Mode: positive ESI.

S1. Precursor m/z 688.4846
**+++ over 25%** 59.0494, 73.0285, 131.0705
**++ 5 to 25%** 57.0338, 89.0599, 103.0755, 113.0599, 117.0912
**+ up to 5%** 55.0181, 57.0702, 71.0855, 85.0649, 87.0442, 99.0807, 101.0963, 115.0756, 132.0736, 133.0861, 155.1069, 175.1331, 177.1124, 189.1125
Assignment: [M+NH4]+ of C33H66O13; best candidate, uncertain: CC(O)COC(C)COC(C)COC(C)COC(C)COC(C)COC(C)COC(C)COC(C)COC(C)COCCC(=O)O. Retention time: 1113 s.
Structure candidates for C33H66O13 [M+NH4]+, most likely first: 67% CC(O)COC(C)COC(C)COC(C)COC(C)COC(C)COC(C)COC(C)COC(C)COC(C)COCCC(=O)O; 33% other
Assigned peaks: 175.1331 C9H19O3+; 133.0861 C6H13O3+; 131.0705 C6H11O3+; 117.0912 C6H13O2+; 115.0756 C6H11O2+; 113.0599 C6H9O2+; 103.0755 C5H11O2+; 89.0599 C4H9O2+; 73.0285 C3H5O2+; 59.0494 C3H7O+; 57.0338 C3H5O+

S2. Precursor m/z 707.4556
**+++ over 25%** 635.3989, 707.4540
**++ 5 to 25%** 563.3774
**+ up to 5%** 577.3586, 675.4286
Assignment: Ion C34H68NaO13+, likely [M+Na]+ of C34H68O13; structure open. Another ion of the same compound would help confirm this. Retention time: 1122 s.

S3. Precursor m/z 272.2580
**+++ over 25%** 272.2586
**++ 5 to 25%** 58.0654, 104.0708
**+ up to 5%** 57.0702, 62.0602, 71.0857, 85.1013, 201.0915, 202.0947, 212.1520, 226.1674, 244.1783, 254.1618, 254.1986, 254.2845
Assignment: Likely 2-(Dodecyldimethylammonio)acetate, CCCCCCCCCCCC[N+](C)(C)CC(=O)[O-] or a close isomer (C16H33NO2, [M+H]+). Retention time: 1123 s.
Structure candidates for C16H33NO2 [M+H]+, most likely first: 81% 2-(Dodecyldimethylammonio)acetate, CCCCCCCCCCCC[N+](C)(C)CC(=O)[O-]; 19% other
Assigned peaks: 272.2586 C16H34NO2+ (precursor); 104.0708 C4H10NO2+; 85.1013 C6H13+; 71.0857 C5H11+; 58.0654 C3H8N+; 57.0702 C4H9+

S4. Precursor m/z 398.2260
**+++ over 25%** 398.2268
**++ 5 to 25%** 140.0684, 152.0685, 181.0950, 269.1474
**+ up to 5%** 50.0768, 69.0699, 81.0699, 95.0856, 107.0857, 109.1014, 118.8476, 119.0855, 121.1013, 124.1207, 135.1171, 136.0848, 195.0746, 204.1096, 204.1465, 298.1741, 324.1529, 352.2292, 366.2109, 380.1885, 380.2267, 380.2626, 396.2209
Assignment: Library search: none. Formula: undetermined. Small ions: 109.1014 C8H13+, 95.0856 C7H11+, 81.0699 C6H9+. Retention time: 1128 s.

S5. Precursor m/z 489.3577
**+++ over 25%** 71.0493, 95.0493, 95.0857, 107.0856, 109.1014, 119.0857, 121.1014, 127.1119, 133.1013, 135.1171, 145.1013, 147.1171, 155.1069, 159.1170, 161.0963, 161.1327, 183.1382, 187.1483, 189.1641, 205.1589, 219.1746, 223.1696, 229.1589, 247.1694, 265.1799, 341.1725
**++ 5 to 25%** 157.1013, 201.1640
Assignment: Ion formula C30H49O5+; adduct and structure open. Retention time: 1136 s.
Assigned peaks: 265.1799 C16H25O3+; 247.1694 C16H23O2+; 229.1589 C16H21O+; 223.1696 C14H23O2+; 219.1746 C15H23O+; 205.1589 C14H21O+; 201.1640 C15H21+; 189.1641 C14H21+; 187.1483 C14H19+; 183.1382 C11H19O2+; 161.1327 C12H17+; 161.0963 C11H13O+; 159.1170 C12H15+; 157.1013 C12H13+; 155.1069 C9H15O2+; 147.1171 C11H15+; 145.1013 C11H13+; 135.1171 C10H15+; 133.1013 C10H13+; 127.1119 C8H15O+; 121.1014 C9H13+; 119.0857 C9H11+; 109.1014 C8H13+; 107.0856 C8H11+; 95.0857 C7H11+; 95.0493 C6H7O+; 71.0493 C4H7O+

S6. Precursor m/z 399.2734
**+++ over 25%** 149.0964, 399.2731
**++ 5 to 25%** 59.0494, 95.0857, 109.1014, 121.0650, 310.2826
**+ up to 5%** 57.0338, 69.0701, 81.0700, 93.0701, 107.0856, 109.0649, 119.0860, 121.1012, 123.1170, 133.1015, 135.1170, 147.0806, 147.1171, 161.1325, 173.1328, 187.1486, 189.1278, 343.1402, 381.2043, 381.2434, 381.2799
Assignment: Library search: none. Tentative formulas, best first: C22H39O6+ (score 0.52, explains 86%). The first would be C22H38O6 as [M+H]+. Under C22H39O6+: fragments: 149.0964 C10H13O+, 147.0806 C10H11O+, 121.1012 C9H13+, 121.0650 C8H9O+, 119.0860 C9H11+, 109.1014 C8H13+, 95.0857 C7H11+, 81.0700 C6H9+, 59.0494 C3H7O+. Retention time: 1143 s.

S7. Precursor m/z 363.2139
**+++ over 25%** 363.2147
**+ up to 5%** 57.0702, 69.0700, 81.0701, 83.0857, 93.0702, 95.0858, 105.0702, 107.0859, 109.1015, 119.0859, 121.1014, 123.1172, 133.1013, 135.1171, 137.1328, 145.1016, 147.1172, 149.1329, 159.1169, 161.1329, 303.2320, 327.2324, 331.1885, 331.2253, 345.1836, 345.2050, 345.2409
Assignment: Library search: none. Formula: undetermined. Losses from the precursor: H2O to 345.2050, CH4O to 331.1885. Small ions: 161.1329 C12H17+, 159.1169 C12H15+, 149.1329 C11H17+, 147.1172 C11H15+, 145.1016 C11H13+, 137.1328 C10H17+, 135.1171 C10H15+, 133.1013 C10H13+, 123.1172 C9H15+, 121.1014 C9H13+, 119.0859 C9H11+, 109.1015 C8H13+, 107.0859 C8H11+, 105.0702 C8H9+, 95.0858 C7H11+, 93.0702 C7H9+, 83.0857 C6H11+, 81.0701 C6H9+, 69.0700 C5H9+, 57.0702 C4H9+. Retention time: 1144 s.

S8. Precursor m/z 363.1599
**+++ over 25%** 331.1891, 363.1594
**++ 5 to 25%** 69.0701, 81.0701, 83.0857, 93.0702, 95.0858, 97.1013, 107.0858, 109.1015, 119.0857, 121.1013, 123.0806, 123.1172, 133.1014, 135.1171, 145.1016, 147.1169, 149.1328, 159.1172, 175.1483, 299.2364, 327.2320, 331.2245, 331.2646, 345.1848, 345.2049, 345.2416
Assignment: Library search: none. Formula: undetermined. Small ions: 159.1172 C12H15+, 149.1328 C11H17+, 147.1169 C11H15+, 145.1016 C11H13+, 135.1171 C10H15+, 133.1014 C10H13+, 123.1172 C9H15+, 123.0806 C8H11O+, 121.1013 C9H13+, 119.0857 C9H11+, 109.1015 C8H13+, 107.0858 C8H11+, 97.1013 C7H13+, 95.0858 C7H11+, 93.0702 C7H9+, 83.0857 C6H11+, 81.0701 C6H9+, 69.0701 C5H9+. Retention time: 1145 s.

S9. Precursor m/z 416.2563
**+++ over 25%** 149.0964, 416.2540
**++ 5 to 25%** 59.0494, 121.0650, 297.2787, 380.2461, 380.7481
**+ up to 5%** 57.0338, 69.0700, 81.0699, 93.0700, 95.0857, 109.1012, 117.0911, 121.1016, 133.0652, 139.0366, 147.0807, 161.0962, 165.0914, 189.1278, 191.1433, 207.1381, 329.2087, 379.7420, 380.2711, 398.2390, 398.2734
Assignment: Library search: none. Formula: undetermined. Small ions: 149.0964 C10H13O+, 121.0650 C8H9O+, 59.0494 C3H7O+. Retention time: 1149 s.

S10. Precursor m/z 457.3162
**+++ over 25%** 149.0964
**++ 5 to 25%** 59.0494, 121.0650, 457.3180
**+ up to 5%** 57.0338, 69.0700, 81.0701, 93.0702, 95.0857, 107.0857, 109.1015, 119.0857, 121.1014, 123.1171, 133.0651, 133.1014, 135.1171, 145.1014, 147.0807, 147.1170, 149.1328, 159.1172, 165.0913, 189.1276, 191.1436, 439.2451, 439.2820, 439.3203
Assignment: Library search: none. Tentative formulas, best first: C25H45O7+ (score 0.80, explains 93%). The first would be C25H44O7 as [M+H]+. Under C25H45O7+: main product ions: 149.0964 C10H13O+, 147.0807 C10H11O+, 121.1014 C9H13+, 121.0650 C8H9O+, 109.1015 C8H13+, 95.0857 C7H11+, 59.0494 C3H7O+. Retention time: 1162 s.

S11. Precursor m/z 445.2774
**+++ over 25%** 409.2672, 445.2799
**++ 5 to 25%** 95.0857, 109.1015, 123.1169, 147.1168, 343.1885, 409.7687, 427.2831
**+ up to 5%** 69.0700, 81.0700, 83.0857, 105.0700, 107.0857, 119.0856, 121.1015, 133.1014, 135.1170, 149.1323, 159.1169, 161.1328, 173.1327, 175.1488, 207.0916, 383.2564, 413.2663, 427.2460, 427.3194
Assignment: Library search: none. Formula: undetermined. Small ions: 147.1168 C11H15+, 135.1170 C10H15+, 133.1014 C10H13+, 123.1169 C9H15+, 121.1015 C9H13+, 109.1015 C8H13+, 107.0857 C8H11+, 95.0857 C7H11+, 69.0700 C5H9+. Retention time: 1164 s.

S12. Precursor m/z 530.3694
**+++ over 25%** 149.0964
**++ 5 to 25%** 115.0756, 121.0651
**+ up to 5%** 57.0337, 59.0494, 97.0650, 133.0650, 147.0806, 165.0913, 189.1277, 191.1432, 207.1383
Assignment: Ion formula probably C28H52NO8+. Retention time: 1178 s.
Assigned peaks: 207.1383 C13H19O2+; 189.1277 C13H17O+; 149.0964 C10H13O+; 121.0651 C8H9O+; 115.0756 C6H11O2+; 59.0494 C3H7O+

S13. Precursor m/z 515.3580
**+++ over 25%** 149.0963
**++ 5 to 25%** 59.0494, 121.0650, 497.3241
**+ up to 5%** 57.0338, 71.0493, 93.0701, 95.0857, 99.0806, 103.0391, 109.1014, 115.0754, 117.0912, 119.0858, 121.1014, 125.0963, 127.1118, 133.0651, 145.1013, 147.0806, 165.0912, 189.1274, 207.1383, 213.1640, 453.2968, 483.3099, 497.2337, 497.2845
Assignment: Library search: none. Formula: undetermined. Small ions: 149.0963 C10H13O+, 121.0650 C8H9O+, 59.0494 C3H7O+. Retention time: 1180 s.

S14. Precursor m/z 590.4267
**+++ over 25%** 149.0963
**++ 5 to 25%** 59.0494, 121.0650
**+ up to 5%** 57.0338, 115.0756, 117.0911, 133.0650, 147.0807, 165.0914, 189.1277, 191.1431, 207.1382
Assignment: Ion formula probably C31H60NO9+. Retention time: 1194 s.
Structure candidates for C31H56O9 [M+NH4]+, most likely first: 27% CCCCCCCCCc1ccc(OCCOCCOCCOCCOCCOCCOCCOCCO)cc1; 5% CCCCCCCCCc1ccccc1OCCOCCOCCOCCOCCOCCOCCOCCO; 4% CCCCCCC(C)(C)c1ccc(OCCOCCOCCOCCOCCOCCOCCOCCO)cc1; 64% other
Assigned peaks: 207.1382 C13H19O2+; 189.1277 C13H17O+; 149.0963 C10H13O+; 147.0807 C10H11O+; 121.0650 C8H9O+; 59.0494 C3H7O+

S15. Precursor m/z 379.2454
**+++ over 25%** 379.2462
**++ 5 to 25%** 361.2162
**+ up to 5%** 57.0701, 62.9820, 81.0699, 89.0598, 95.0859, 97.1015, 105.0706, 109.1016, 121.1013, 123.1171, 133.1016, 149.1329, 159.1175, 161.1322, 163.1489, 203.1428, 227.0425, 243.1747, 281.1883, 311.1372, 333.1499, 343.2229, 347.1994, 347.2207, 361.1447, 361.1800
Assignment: Ion formula probably C20H36NaO5+. Retention time: 1206 s.
Structure candidates for C20H36O5 [M+Na]+, most likely first: 25% 13,14-dihydro Prostaglandin E1, CCCCCC(O)CCC1C(O)CC(=O)C1CCCCCCC(=O)O; 5% 13,14-dihydro-15-keto Prostaglandin F1-alpha, CCCCCC(=O)CCC1C(O)CC(O)C1CCCCCCC(=O)O; 70% other
Assigned peaks: 379.2462 C20H36NaO5+ (precursor); 347.2207 C19H32NaO4+ (loss of CH4O); 243.1747 C17H23O+; 203.1428 C14H19O+; 163.1489 C12H19+; 161.1322 C12H17+; 159.1175 C12H15+; 149.1329 C11H17+; 133.1016 C10H13+; 123.1171 C9H15+; 121.1013 C9H13+; 109.1016 C8H13+; 105.0706 C8H9+; 97.1015 C7H13+; 95.0859 C7H11+; 81.0699 C6H9+; 57.0701 C4H9+

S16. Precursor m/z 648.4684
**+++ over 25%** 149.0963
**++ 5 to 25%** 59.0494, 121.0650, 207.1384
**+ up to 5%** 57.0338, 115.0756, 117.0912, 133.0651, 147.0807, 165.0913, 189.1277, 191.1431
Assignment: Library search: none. Tentative formulas, best first: C34H66NO10+ (score 0.80, explains 100%). The first would be C34H62O10 as [M+NH4]+. Under C34H66NO10+: peaks explained: 207.1384 C13H19O2+, 189.1277 C13H17O+, 149.0963 C10H13O+, 147.0807 C10H11O+, 121.0650 C8H9O+, 59.0494 C3H7O+. Retention time: 1210 s.

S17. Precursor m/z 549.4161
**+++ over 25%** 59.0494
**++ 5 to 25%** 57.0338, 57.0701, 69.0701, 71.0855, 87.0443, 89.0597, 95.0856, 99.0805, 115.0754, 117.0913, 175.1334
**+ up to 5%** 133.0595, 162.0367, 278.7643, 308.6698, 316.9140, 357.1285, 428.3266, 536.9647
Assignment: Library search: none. Tentative formulas, best first: C33H57O6+ (score 0.61, explains 73%). Under C33H57O6+: main product ions: 175.1334 C9H19O3+, 117.0913 C6H13O2+, 115.0754 C6H11O2+, 99.0805 C6H11O+, 95.0856 C7H11+, 87.0443 C4H7O2+, 71.0855 C5H11+, 69.0701 C5H9+, 59.0494 C3H7O+, 57.0701 C4H9+, 57.0338 C3H5O+. Retention time: 1220 s.

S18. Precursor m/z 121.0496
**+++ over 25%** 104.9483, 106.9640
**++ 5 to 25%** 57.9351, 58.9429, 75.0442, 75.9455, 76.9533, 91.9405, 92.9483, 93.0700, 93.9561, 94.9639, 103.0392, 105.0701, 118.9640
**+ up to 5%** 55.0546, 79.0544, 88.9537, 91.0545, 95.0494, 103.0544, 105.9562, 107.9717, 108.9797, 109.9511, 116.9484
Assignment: Ion C4H9O4+, likely [M+H]+ of C4H8O4; structure open. Some main peaks are unassigned, so the spectrum may be mixed. Retention time: 1238 s.

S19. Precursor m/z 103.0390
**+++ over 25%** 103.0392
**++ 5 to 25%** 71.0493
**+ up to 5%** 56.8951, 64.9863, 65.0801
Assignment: Ion C4H7O3+, likely [M+H]+ of C4H6O3; structure open. Retention time: 1239 s.

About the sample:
MS platform: Q Exactive HF
Setting: river, Luxembourg monitoring
Extract: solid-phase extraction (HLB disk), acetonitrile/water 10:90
Material: river surface water
Method: LC-HRMS Q Exactive HF, positive mode
Data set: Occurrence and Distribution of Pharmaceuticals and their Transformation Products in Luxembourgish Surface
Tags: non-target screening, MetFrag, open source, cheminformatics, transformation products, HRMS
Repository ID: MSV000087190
